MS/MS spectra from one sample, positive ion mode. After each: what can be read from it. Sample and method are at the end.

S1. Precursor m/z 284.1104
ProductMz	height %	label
81.070	4.0	C6H9+
85.065	2.3	C5H9O+
89.060	19.9	C4H9O2+
103.075	6.2	C5H11O2+
133.086	4.9	C6H13O3+
147.101	5.7	C7H15O3+
151.097	5.0	C6H15O4+
167.068	1.1	C7H12NaO3+
173.096	2.1
191.107	2.9
194.080	1.1
202.108	3.3	C9H16NO4+ (C2H3NaO2 lost)
206.082	1.2	C11H12NO3+ (H7NaO3 lost)
210.077	1.1
213.074	1.2	C8H14NaO5+ (C3H5NO lost)
224.091	6.3	C9H15NNaO4+ (C2H4O2 lost)
252.087	2.4
266.103	3.2
266.138	3.8
266.176	2.4
267.181	7.7
284.111	100.0	precursor
Assignment: C11H19NNaO6+; most likely C11H19NO6 as [M+Na]+. No structure assigned. Another ion of the same compound would help confirm this. Confidence 0.89. Elutes at 3.6 min.

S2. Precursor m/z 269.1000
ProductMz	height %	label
95.049	8.1	C6H7O+
97.065	4.2	C6H9O+
105.070	4.2	C8H9+
107.086	4.3	C8H11+
119.086	6.7	C9H11+
121.101	3.5	C9H13+
123.081	6.8	C8H11O+
135.081	8.7	C9H11O+
149.059	6.7	C9H9O2+
149.096	3.7	C10H13O+
163.075	13.1	C10H11O2+
177.091	7.9	C11H13O2+ (H5NaO4 lost)
191.070	6.8	C11H11O3+ (H7NaO3 lost)
195.065	4.2	C10H11O4+ (CH7NaO2 lost)
205.086	8.4
207.100	6.1	C10H16NaO3+ (CH2O3 lost)
209.008	17.6
209.080	7.5	C11H13O4+ (H5NaO2 lost)
233.082	8.1
251.089	13.3	C11H16NaO5+ (H2O lost)
251.139	7.2
269.099	100.0	precursor
Assignment: C11H18NaO6+; most likely C11H18O6 as [M+Na]+. No structure assigned. Confidence 0.85. Elutes at 3.1 min.

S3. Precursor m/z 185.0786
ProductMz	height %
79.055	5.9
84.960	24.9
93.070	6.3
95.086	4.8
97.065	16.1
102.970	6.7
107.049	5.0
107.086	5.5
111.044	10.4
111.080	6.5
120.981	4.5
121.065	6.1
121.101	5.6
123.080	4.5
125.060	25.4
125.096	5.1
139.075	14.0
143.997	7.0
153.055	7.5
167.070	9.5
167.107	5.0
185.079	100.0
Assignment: Ion formula C7H14NaO4+; adduct and structure open. Another ion of the same compound would help confirm this. Elutes at 3.8 min.

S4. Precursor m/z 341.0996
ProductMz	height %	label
108.056	5.5	C5H6N3+
120.045	22.5	C7H6NO+
166.073	3.0
176.057	41.8	C7H6N5O+
194.067	3.8
217.086	2.3
231.102	2.1
267.099	3.7
269.115	4.6	C13H13N6O+ (C2O3 lost)
295.094	38.8	C14H11N6O2+ (CH2O2 lost)
299.089	3.0
313.104	100.0	C14H13N6O3+ (CO lost)
323.119	2.3
341.096	24.5	precursor
Assignment: [M+H]+ of C15H12N6O4; best candidate, uncertain: Nc1nc2ncc(CN(C=O)c3ccc(C(=O)O)cc3)nc2c(=O)[nH]1. Confidence 0.55. Elutes at 3.0 min.
Possible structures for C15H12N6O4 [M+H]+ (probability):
Nc1nc2ncc(CN(C=O)c3ccc(C(=O)O)cc3)nc2c(=O)[nH]1: 0.55
Nc1nc2ncc(CNc3ccc(C(=O)C(=O)O)cc3)nc2c(=O)[nH]1: 0.05
other: 0.40

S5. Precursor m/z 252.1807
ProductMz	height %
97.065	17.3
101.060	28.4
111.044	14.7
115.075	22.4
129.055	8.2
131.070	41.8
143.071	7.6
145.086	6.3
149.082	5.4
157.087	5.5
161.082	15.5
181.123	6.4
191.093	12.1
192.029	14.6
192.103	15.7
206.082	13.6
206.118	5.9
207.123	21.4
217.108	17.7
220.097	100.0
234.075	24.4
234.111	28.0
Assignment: Precursor loses C2H7N to 207.123. Elutes at 3.8 min.

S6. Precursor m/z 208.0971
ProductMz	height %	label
79.055	2.3	C6H7+
84.960	14.3
91.054	2.3	C7H7+
102.970	3.5
115.076	4.0	C6H11O2+ (C5H3NO lost)
120.081	7.9	C8H10N+ (C3H4O3 lost)
120.981	2.5
121.052	2.3	C7H7NO+•
133.052	3.6	C8H7NO+•
143.997	7.0
148.076	9.4	C9H10NO+ (C2H4O2 lost)
149.047	3.1	C8H7NO2+•
149.060	2.1	C9H9O2+ (C2H5NO lost)
162.091	2.7	C10H12NO+ (CH2O2 lost)
164.071	14.1	C9H10NO2+ (C2H4O lost)
166.087	5.7	C9H12NO2+ (C2H2O lost)
176.071	2.1	C10H10NO2+ (CH4O lost)
176.107	3.7
184.970	4.1
190.085	4.9
190.123	2.0
208.097	100.0	precursor
Assignment: C11H14NO3+; most likely C11H13NO3 as [M+H]+. No structure assigned. Confidence 0.75. Elutes at 3.2 min.

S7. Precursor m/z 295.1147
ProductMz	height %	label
84.045	12.9	C4H6NO+
120.081	68.4	C8H10N+
124.076	2.3
130.050	5.0	C5H8NO3+
131.049	2.5
134.081	2.3
136.062	10.2	C5H6N5+
149.060	3.3
150.078	100.0	C6H8N5+
161.108	2.2
162.042	3.9
166.087	39.5
167.093	3.0
186.092	6.9
231.113	3.8
232.098	5.7
250.144	2.4
277.119	7.2
278.103	5.5
Assignment: C11H15N6O4+; most likely C11H14N6O4 as [M+H]+. No structure assigned. This scan alone may not settle the call. Confidence 0.87. Elutes at 3.0 min.
Possible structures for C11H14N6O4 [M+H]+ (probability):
COC(=O)C(NC(=O)Nc1ncnc2nc[nH]c12)C(C)O (in silico): 0.17
other: 0.83

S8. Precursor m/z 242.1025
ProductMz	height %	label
85.089	6.2
108.044	30.9	C6H6NO+
122.061	9.7	C7H8NO+
124.076	7.3	C7H10NO+
133.101	5.0	C10H13+
136.076	6.4	C8H10NO+
140.071	5.1	C7H10NO2+
150.055	17.7	C8H8NO2+ (C3H8O3 lost)
151.076	5.2	C9H11O2+ (C2H5NO3 lost)
154.086	8.5	C8H12NO2+ (C3H4O3 lost)
164.070	8.8
168.066	11.9	C8H10NO3+ (C3H6O2 lost)
178.050	5.5	C9H8NO3+ (C2H8O2 lost)
180.175	4.8
182.081	94.7	C9H12NO3+ (C2H4O2 lost)
192.066	5.1	C10H10NO3+ (CH6O2 lost)
196.096	12.1
196.170	100.0
210.076	57.5	C10H12NO4+ (CH4O lost)
210.112	5.6
224.092	11.2	C11H14NO4+ (H2O lost)
242.102	16.8	precursor
Assignment: Tentative composition C11H16NO5+. Another ion of the same compound would help confirm this. Confidence 0.84. Elutes at 3.7 min.

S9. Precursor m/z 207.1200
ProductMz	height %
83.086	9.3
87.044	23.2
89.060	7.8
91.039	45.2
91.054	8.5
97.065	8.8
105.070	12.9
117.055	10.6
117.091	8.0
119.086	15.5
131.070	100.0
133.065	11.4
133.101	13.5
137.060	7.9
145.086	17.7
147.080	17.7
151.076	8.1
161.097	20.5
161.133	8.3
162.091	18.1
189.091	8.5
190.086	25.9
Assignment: Low-mass fragments fit 161.133 C12H17+, 133.101 C10H13+, 131.070 C6H11O3+, 119.086 C9H11+, 105.070 C8H9+, 91.054 C7H7+, 83.086 C6H11+. Elutes at 3.8 min.

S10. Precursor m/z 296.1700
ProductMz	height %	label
87.044	18.1	C4H7O2+
89.060	23.2	C4H9O2+
94.065	15.0
103.039	51.1	C4H7O3+
131.070	13.1	C6H11O3+
132.081	4.9
133.086	8.6	C6H13O3+
147.065	7.0	C6H11O4+
164.071	9.5	C9H10NO2+
175.097	8.3	C8H15O4+
177.112	6.5	C8H17O4+
178.087	59.8	C10H12NO2+
191.092	6.0	C8H15O5+
203.059	9.5
206.082	6.3
224.092	100.0
236.091	8.9
251.148	4.8
269.159	7.2	C11H25O7+ (HCN lost)
278.103	5.9
278.139	5.1
279.144	13.4	C12H23O7+ (NH3 lost)
Assignment: Tentative composition C12H26NO7+. The call may need more than this one scan. Confidence 0.65. Elutes at 3.6 min.

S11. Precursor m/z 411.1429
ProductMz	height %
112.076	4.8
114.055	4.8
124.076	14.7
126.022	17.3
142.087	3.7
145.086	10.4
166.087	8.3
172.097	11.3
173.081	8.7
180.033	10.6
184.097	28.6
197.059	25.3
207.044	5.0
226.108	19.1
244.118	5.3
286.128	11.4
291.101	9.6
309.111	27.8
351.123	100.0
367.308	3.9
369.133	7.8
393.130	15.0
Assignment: Precursor loses C2H4O2 to 351.123. Tentative formulas, best first: C15H27N2O9S+ (score 0.57, explains 95%). Top candidate: [M+H]+ of C15H26N2O9S. Under C15H27N2O9S+: assigned ions: 369.133 C13H25N2O8S+, 351.123 C13H23N2O7S+, 309.111 C11H21N2O6S+, 291.101 C11H19N2O5S+, 286.128 C13H20NO6+, 244.118 C11H18NO5+, 226.108 C11H16NO4+, 184.097 C9H14NO3+, 180.033 C5H10NO4S+, 173.081 C8H13O4+, 172.097 C8H14NO3+, 166.087 C9H12NO2+, 145.086 C7H13O3+, 126.022 C2H8NO3S+, 124.076 C7H10NO+, 114.055 C5H8NO2+, 112.076 C6H10NO+. Elutes at 3.4 min.

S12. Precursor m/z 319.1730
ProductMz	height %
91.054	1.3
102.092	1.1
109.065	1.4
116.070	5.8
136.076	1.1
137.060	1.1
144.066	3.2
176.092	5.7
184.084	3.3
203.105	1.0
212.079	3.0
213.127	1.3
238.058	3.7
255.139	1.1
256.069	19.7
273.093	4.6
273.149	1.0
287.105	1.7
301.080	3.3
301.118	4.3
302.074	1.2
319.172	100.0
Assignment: Ion formula C13H28NaO7+; adduct and structure open. Another ion of the same compound would help confirm this. Elutes at 3.4 min.

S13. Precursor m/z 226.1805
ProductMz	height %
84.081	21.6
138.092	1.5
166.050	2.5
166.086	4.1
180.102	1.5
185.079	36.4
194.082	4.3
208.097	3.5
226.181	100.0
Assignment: Tentative composition C13H24NO2+. The call may need more than this one scan. Elutes at 3.7 min.

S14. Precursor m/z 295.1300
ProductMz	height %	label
84.045	15.7	C4H6NO+
103.055	2.7
120.081	78.9	C8H10N+ phenylalanine immonium
130.050	5.5	C5H8NO3+ (*C(=O)CCC(N)C(=O)O)
131.049	3.7
134.081	6.0	C5H12NO3+
136.062	15.5
149.060	4.4	C9H9O2+ (*C(Cc1ccccc1)C(=O)O)
150.078	100.0
161.108	2.9
162.042	9.2
166.087	45.8	C9H12NO2+ (*NC(Cc1ccccc1)C(=O)O)
186.091	6.8	C12H12NO+
231.116	6.8
232.098	8.1	C13H14NO3+ (CH5NO2 lost)
235.108	2.7
249.160	3.4
263.141	2.7
277.118	8.6	C14H17N2O4+ (H2O lost)
277.153	2.8
278.103	6.6	C14H16NO5+ (NH3 lost)
Assignment: Likely Glutamylphenylalanine, NC(CCC(=O)NC(Cc1ccccc1)C(=O)O)C(=O)O (C14H18N2O5, [M+H]+). Confidence 0.76. Elutes at 3.0 min.
Possible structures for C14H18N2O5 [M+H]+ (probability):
Glutamylphenylalanine, NC(CCC(=O)NC(Cc1ccccc1)C(=O)O)C(=O)O: 0.76
other: 0.24

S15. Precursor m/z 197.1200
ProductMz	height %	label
91.054	9.6	C7H7+
93.070	15.6	C7H9+
95.049	38.1	C6H7O+
95.086	9.7	C7H11+
105.070	12.0	C8H9+ (C3H8O3 lost)
107.086	40.2	C8H11+ (C3H6O3 lost)
109.065	14.4	C7H9O+ (C4H8O2 lost)
109.101	13.3	C8H13+ (C3H4O3 lost)
119.086	11.2	C9H11+ (C2H6O3 lost)
121.065	8.1	C8H9O+ (C3H8O2 lost)
123.080	16.4	C8H11O+ (C3H6O2 lost)
133.101	42.8	C10H13+ (CH2O2 + H2O lost)
135.117	53.3	C10H15+ (CH2O3 lost)
137.060	20.7	C8H9O2+ (C3H8O lost)
137.096	18.5	C9H13O+ (C2H4O2 lost)
138.066	8.5
141.055	26.1	C7H9O3+ (C4H8 lost)
151.076	11.2	C9H11O2+ (C2H6O lost)
151.112	9.1	C10H15O+ (CH2O2 lost)
161.096	35.5	C11H13O+ (2 H2O lost)
179.107	100.0	C11H15O2+ (H2O lost)
197.117	88.5	precursor
Assignment: C11H17O3+; most likely C11H16O3 as [M+H]+. No structure assigned. Confidence 0.83. Elutes at 3.6 min.
Possible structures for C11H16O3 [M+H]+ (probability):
Loliolide, CC1(C)CC(O)CC2(C)OC(=O)C=C12: 0.29
other: 0.71

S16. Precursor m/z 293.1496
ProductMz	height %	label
91.054	1.8
124.076	5.9	C7H10NO+
138.091	4.2	C8H12NO+
203.119	12.3	C12H15N2O+ (C3H6O3 lost)
229.134	13.0	C14H17N2O+ (CH2O2 + H2O lost)
230.118	3.1
230.142	4.5
231.150	4.2	C14H19N2O+ (CH2O3 lost)
232.097	3.1
233.129	4.7	C13H17N2O2+ (C2H4O2 lost)
247.145	16.3	C14H19N2O2+ (CH2O2 lost)
248.128	3.2
249.124	13.2	C13H17N2O3+ (C2H4O lost)
257.130	5.5
258.112	4.3	C15H16NO3+ (H2O + NH3 lost)
261.123	21.3	C14H17N2O3+ (CH4O lost)
264.123	4.6	C14H18NO4+ (CH3N lost)
275.103	3.6
275.139	88.1	C15H19N2O3+ (H2O lost)
276.123	4.0	C15H18NO4+ (NH3 lost)
293.149	100.0	precursor
Assignment: [M+H]+ of C15H20N2O4; best candidate, uncertain: Epiderstatin, CC1CC(C)C(O)=NC1=CC(=O)CC1CC(=O)N=C(O)C1. Confidence 0.52. Elutes at 3.4 min.
Possible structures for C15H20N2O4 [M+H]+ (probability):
Epiderstatin, CC1CC(C)C(O)=NC1=CC(=O)CC1CC(=O)N=C(O)C1: 0.52
CC1(C)CC(=N)C(=C(O)CC2CC(=O)NC(=O)C2)C(=O)C1: 0.03
other: 0.45

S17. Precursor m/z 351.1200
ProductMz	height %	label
122.072	2.8
123.080	3.1
245.095	2.4
260.079	2.7
269.092	4.3	C15H13N2O3+ (CH6O4 lost)
273.087	7.4	C14H13N2O4+ (C2H6O3 lost)
287.103	8.5	C15H15N2O4+ (CH2O2 + H2O lost)
289.118	3.1
291.095	3.2
297.086	6.3
305.111	4.3
315.097	36.9	C16H15N2O5+ (2 H2O lost)
319.129	5.5
333.108	100.0	C16H17N2O6+ (H2O lost)
333.142	5.7
351.118	61.0	precursor
Assignment: C16H19N2O7+; most likely C16H18N2O7 as [M+H]+. No structure assigned. Confidence 0.90. Elutes at 3.2 min.

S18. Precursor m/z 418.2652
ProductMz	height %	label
77.065	5.0
83.050	5.1	C5H7O+
87.044	100.0	C4H7O2+
89.060	40.7	C4H9O2+
90.910	4.7
95.049	8.2	C6H7O+
103.039	13.0	C4H7O3+
104.058	5.3
113.060	5.9	C6H9O2+
123.080	6.7	C8H11O+
131.071	26.5	C6H11O3+
133.087	11.7	C6H13O3+
144.881	5.8
147.067	6.1
153.055	6.4	C8H9O3+
175.097	12.0	C8H15O4+
197.095	7.1	C14H13O+
231.101	7.9
239.148	9.2
400.154	7.9
Assignment: Tentative composition C17H40NO10+. Confidence 0.67. Elutes at 3.8 min.

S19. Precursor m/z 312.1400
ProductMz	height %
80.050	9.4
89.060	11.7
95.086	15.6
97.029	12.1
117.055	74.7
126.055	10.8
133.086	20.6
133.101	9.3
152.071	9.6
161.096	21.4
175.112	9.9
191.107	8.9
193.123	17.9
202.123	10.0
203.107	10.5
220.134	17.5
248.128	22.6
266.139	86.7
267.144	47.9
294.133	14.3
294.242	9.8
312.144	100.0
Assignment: Low-mass fragments fit 133.101 C10H13+, 126.055 C6H8NO2+, 117.055 C5H9O3+, 97.029 C5H5O2+, 95.086 C7H11+, 89.060 C4H9O2+, 80.050 C5H6N+. Elutes at 3.4 min.

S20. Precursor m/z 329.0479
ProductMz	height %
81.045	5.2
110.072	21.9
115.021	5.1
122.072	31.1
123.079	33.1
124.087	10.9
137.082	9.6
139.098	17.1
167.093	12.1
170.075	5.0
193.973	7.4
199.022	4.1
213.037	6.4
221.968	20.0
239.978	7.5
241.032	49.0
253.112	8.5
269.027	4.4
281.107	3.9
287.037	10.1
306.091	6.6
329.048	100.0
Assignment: Ion formula C11H14NaO10+; adduct and structure open. Another ion of the same compound would help confirm this. Elutes at 3.0 min.

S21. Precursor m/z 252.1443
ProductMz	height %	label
82.053	7.4
83.050	3.7
89.060	4.4	C4H9O2+
101.060	19.5	C5H9O2+
107.071	4.8	C4H11O3+
111.044	23.2	C6H7O2+
129.055	17.0	C6H9O3+
147.066	8.3	C6H11O4+
155.071	30.1	C8H11O3+ (C2H11NO3 lost)
157.050	8.3	C7H9O4+ (C3H13NO2 lost)
173.081	71.4	C8H13O4+ (C2H9NO2 lost)
192.065	2.1
192.101	3.4
199.096	8.1	C10H15O4+ (2 H2O + NH3 lost)
206.118	2.2
217.107	100.0	C10H17O5+ (H2O + NH3 lost)
220.097	2.0
234.077	5.3
234.112	6.2
234.150	4.4
Assignment: [M+NH4]+ of C10H18O6; best candidate, uncertain: 6-[2-(2-hydroxyethoxy)ethoxy]-6-oxohexanoic acid, O=C(O)CCCCC(=O)OCCOCCO. Confidence 0.63. Elutes at 3.5 min.
Possible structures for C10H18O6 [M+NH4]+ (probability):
6-[2-(2-hydroxyethoxy)ethoxy]-6-oxohexanoic acid, O=C(O)CCCCC(=O)OCCOCCO: 0.63
bis(2-hydroxyethyl) hexanedioate, O=C(CCCCC(=O)OCCO)OCCO: 0.15
other: 0.22

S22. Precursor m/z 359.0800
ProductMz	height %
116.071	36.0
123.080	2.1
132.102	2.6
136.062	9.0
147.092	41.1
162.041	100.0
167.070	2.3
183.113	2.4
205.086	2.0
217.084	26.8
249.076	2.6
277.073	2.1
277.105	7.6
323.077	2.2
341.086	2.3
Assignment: Low-mass fragments fit 147.092 C9H11N2+, 136.062 C5H6N5+, 116.071 C5H10NO2+. Elutes at 3.2 min.

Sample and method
Organism: Pseudo-nitzschia delicatissima
Instrument: Q-Exactive
Extract: unfiltered
Material: culture dissolved organic matter
Title: Pseudonitzschia Metabolomes
